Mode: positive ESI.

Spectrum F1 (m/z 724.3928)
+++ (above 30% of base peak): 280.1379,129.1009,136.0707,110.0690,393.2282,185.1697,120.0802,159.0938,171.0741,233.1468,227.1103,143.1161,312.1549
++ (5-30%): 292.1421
Not annotated. It comes off at 369 s.

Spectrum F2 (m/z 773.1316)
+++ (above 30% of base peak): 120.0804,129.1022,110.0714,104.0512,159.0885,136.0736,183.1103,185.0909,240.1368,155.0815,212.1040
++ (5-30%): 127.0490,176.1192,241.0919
Not annotated. It comes off at 417 s.

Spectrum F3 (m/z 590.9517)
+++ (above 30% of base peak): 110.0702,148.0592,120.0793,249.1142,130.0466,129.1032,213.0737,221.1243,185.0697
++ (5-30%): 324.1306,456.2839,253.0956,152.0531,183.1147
No confident match or formula. It comes off at 259 s.

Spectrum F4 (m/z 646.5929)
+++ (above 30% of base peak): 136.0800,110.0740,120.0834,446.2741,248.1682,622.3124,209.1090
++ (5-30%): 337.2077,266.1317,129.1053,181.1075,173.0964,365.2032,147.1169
Fragments with one fitting formula: 147.1169 C11H15+. It comes off at 326 s.

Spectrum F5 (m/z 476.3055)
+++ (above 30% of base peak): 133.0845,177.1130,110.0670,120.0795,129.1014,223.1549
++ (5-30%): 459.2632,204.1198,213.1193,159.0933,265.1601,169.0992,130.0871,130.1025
Best ion formula, uncertain: C20H46NO11+. This scan alone may not settle the call. Some main peaks are unassigned, so the spectrum may be mixed. It comes off at 208 s.

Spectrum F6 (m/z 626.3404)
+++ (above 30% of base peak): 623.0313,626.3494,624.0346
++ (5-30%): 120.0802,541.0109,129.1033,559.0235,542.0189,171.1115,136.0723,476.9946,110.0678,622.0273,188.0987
No confident match or formula. It comes off at 303 s.

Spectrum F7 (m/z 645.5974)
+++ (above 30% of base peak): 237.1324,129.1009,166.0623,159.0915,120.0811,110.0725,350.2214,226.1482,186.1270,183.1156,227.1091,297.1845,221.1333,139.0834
No annotation. It comes off at 289 s.

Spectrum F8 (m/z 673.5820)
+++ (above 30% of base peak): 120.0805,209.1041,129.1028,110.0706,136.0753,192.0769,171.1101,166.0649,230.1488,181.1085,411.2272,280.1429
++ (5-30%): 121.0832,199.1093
Not annotated. It comes off at 331 s.

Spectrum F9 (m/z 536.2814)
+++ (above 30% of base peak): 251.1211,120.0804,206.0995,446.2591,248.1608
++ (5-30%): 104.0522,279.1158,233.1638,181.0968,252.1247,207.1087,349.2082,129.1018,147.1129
No annotation. It comes off at 279 s.

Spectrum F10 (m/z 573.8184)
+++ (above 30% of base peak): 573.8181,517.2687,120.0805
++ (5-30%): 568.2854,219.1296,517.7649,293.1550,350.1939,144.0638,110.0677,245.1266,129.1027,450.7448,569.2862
Unassigned. It comes off at 264 s.

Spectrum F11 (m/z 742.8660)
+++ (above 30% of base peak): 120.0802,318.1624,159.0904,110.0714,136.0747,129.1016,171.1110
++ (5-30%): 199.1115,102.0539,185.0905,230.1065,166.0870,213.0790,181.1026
Fragments with one fitting formula: 102.0539 C4H8NO2+. It comes off at 339 s.

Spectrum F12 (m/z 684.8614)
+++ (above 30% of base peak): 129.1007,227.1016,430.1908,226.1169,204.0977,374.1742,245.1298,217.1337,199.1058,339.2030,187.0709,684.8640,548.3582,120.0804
Unknown. It comes off at 241 s.

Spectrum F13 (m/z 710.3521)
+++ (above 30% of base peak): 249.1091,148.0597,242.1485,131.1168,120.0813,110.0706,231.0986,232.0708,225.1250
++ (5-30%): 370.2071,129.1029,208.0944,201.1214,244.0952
Unknown. It comes off at 260 s.

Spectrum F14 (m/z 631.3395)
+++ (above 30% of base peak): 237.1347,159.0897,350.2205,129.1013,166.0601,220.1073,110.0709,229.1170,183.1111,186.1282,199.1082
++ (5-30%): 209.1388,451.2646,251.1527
Unassigned. It comes off at 294 s.

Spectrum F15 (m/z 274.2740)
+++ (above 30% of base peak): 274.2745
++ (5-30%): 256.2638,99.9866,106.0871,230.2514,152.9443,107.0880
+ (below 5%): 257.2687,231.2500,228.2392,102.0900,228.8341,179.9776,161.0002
The ion is C16H36NO2+. It comes off at 418 s.

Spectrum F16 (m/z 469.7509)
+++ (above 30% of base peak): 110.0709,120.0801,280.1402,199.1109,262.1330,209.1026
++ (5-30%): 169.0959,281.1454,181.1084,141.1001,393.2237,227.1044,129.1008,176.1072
Not annotated. It comes off at 234 s.

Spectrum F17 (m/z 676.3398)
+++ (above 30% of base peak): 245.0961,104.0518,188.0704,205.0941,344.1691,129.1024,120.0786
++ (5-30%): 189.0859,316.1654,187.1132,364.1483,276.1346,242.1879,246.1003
No confident match or formula. It comes off at 383 s.

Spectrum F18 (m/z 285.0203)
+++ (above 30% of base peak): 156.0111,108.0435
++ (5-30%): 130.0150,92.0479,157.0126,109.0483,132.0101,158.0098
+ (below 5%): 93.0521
Likely Sulfachloropyridazine, Nc1ccc(S(=O)(=O)Nc2ccc(Cl)nn2)cc1 (C10H9ClN4O2S, [M+H]+). It comes off at 209 s.
Chance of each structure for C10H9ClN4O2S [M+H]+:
  Sulfachloropyridazine, Nc1ccc(S(=O)(=O)Nc2ccc(Cl)nn2)cc1 (0.76)
  Sulfaclozine, Nc1ccc(S(=O)(=O)Nc2cncc(Cl)n2)cc1 (0.04)
  something else (0.20)
Assigned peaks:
  92.0479 C6H6N+ (*c1ccc(N)cc1)
  108.0435 C6H6NO+
  130.0150 C4H5ClN3+ (*Nc1ccc(Cl)nn1)
  132.0101 C4H6NO2S+
  156.0111 C6H6NO2S+ (*S(=O)(=O)c1ccc(N)cc1)
  158.0098 C5H5ClN3O+

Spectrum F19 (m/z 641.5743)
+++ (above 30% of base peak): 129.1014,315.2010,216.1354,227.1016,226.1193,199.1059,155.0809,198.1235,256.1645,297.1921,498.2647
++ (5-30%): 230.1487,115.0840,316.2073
Unassigned. It comes off at 212 s.

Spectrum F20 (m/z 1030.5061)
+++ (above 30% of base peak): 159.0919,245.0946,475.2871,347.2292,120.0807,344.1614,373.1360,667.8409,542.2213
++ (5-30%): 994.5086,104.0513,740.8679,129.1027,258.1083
No annotation. It comes off at 413 s.

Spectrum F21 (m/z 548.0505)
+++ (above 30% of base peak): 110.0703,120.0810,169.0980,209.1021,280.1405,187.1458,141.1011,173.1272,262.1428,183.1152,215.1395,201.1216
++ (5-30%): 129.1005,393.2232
Unassigned. It comes off at 267 s.

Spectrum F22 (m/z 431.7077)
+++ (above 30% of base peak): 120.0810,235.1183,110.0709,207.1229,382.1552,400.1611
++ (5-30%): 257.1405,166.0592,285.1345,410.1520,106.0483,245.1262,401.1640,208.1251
Fragments with one fitting formula: 106.0483 C3H8NO3+. It comes off at 268 s.

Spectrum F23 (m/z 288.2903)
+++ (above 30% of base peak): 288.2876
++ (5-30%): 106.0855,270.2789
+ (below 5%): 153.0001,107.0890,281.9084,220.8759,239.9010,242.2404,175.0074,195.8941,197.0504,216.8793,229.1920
Best ion formula, uncertain: C17H38NO2+. It comes off at 434 s.

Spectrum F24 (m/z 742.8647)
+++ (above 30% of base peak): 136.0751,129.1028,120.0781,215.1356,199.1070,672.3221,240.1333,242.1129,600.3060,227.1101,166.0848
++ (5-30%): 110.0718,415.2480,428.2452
Not annotated. It comes off at 345 s.

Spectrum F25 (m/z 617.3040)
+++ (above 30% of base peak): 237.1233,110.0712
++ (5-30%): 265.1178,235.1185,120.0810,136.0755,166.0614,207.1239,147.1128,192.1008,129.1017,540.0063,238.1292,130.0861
Tentative formulas, best first: C32H45N2O10+ 0.10. It comes off at 256 s.

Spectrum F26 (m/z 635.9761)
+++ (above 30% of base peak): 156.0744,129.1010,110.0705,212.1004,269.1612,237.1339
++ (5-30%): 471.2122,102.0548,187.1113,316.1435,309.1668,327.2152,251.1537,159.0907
Fragments with one fitting formula: 102.0548 C4H8NO2+. It comes off at 293 s.

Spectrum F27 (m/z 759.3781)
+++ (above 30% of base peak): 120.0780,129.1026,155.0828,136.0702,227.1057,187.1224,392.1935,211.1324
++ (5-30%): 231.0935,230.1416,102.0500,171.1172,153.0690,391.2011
Fragments with one fitting formula: 171.1172 C13H15+. It comes off at 297 s.

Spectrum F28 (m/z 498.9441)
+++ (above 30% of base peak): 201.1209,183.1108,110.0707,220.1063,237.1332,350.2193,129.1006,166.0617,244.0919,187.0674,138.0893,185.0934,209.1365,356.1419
No confident match or formula. It comes off at 229 s.

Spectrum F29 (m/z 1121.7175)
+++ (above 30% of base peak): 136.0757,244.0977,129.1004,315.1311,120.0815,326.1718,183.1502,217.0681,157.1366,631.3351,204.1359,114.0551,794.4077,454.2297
Fragments with one fitting formula: 114.0551 C5H8NO2+. It comes off at 444 s.

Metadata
Organism or sample type: Homo sapiens
Mass spectrometer: maXis
Preparation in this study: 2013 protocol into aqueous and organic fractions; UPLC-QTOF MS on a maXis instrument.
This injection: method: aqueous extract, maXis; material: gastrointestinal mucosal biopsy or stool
Dataset: Human dataset
Repository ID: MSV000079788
